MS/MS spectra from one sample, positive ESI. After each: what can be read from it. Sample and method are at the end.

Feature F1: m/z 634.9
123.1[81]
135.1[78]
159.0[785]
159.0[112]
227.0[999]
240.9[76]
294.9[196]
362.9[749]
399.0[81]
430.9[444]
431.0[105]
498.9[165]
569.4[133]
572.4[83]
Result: Likely inorganic or metal-containing ion. tR 11.6 min.

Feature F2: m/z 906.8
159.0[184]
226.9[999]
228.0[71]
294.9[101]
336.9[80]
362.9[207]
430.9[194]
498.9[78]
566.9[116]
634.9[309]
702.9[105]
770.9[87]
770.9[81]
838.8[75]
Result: Best ion formula, uncertain: C57H112NO6+. tR 12.0 min.

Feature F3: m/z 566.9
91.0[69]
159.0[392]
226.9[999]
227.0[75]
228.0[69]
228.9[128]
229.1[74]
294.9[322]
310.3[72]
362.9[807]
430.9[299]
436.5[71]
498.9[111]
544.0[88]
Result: Likely inorganic or metal-containing ion. tR 12.1 min.

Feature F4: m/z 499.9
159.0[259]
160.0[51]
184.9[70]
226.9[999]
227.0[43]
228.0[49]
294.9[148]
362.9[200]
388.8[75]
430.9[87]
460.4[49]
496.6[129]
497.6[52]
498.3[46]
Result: Likely inorganic or metal-containing ion. tR 12.1 min.

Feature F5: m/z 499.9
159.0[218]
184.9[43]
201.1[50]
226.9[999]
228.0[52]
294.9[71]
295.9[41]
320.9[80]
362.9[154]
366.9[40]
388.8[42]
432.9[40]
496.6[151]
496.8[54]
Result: Likely inorganic or metal-containing ion. tR 12.1 min.

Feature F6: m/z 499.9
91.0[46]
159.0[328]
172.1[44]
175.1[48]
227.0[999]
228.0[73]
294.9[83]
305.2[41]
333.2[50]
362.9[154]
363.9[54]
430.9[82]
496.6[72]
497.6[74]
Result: Likely inorganic or metal-containing ion. tR 12.2 min.

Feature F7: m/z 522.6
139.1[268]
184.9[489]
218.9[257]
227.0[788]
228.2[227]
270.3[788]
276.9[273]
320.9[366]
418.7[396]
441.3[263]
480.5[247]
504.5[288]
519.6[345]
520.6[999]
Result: Likely inorganic or metal-containing ion. A better scan would help confirm this. tR 12.5 min.

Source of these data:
Source: Cyanobacteria
MS platform: maXis
Preparation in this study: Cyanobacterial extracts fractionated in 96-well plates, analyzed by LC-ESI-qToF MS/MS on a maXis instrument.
Method: LC-ESI-qToF MS/MS, maXis
Data set: Cyanobacteria
